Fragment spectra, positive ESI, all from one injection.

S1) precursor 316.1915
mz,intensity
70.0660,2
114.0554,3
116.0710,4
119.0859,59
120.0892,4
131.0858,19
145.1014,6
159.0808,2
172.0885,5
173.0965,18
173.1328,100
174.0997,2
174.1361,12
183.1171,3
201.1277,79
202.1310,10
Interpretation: Fragments with one fitting formula: 173.1328 C13H17+, 145.1014 C11H13+, 131.0858 C10H11+, 119.0859 C9H11+. Retention 2073 s.

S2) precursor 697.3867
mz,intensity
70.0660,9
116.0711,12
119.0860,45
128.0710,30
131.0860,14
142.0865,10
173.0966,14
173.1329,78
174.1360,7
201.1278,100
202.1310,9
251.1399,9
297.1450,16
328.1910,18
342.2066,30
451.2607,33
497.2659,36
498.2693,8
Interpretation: Fragments with one fitting formula: 173.1329 C13H17+, 131.0860 C10H11+, 128.0710 C6H10NO2+, 119.0860 C9H11+, 116.0711 C5H10NO2+, 70.0660 C4H8N+. Retention 2073 s.

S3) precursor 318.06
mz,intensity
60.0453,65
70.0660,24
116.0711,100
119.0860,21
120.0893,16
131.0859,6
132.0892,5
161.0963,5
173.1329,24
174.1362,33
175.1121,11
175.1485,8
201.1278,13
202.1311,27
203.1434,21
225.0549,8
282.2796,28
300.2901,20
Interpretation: Fragments with one fitting formula: 116.0711 C5H10NO2+, 70.0660 C4H8N+, 60.0453 C2H6NO+. Often a marker: 70.0660 (proline immonium); isomers are possible. Retention 2074 s.

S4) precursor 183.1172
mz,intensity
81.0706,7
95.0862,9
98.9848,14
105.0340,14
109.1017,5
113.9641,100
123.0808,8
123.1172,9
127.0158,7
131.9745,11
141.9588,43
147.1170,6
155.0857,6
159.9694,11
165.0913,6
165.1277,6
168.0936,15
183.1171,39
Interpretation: Fragments with one fitting formula: 155.0857 C12H11+. Retention 2074 s.

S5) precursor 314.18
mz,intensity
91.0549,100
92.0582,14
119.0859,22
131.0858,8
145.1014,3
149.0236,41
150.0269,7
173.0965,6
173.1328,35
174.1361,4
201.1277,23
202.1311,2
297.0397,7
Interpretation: Fragments with one fitting formula: 119.0859 C9H11+, 91.0549 C7H7+. Often a marker: 91.0549 (benzyl or tropylium); isomers are possible. Retention 2073 s.

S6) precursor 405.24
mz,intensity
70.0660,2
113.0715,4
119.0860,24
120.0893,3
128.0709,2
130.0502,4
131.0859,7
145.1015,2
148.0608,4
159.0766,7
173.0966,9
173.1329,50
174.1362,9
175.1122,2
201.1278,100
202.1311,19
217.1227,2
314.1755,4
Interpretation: Fragments with one fitting formula: 173.1329 C13H17+, 159.0766 C6H11N2O3+, 131.0859 C10H11+, 119.0860 C9H11+. Retention 2074 s.

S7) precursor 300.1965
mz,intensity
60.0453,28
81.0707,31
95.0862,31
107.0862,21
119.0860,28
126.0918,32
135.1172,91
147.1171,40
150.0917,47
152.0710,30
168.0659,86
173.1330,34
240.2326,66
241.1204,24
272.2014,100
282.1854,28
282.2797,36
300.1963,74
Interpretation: Fragments with one fitting formula: 173.1330 C13H17+, 147.1171 C11H15+, 126.0918 C7H12NO+, 119.0860 C9H11+, 107.0862 C8H11+, 95.0862 C7H11+, 81.0707 C6H9+, 60.0453 C2H6NO+. Retention 2073 s.

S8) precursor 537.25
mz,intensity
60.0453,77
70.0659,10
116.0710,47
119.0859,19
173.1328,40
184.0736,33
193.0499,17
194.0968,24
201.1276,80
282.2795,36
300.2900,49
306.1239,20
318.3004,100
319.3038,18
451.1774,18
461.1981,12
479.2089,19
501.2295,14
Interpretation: Fragments with one fitting formula: 173.1328 C13H17+, 119.0859 C9H11+, 116.0710 C5H10NO2+, 70.0659 C4H8N+, 60.0453 C2H6NO+. Retention 2072 s.

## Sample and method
Organism or sample type: Aspergillus aculeatus
MS platform: Q Exactive
Study design: Fungal artificial chromosome mass spectrometry (FAC-MS) study in which Aspergillus species extracts are used to detect metabolites from heterologously expressed biosynthetic gene clusters. Runs cover A. aculeatus, A. terreus and A. wentii, four each.
Data set: FAC-MS A terreus
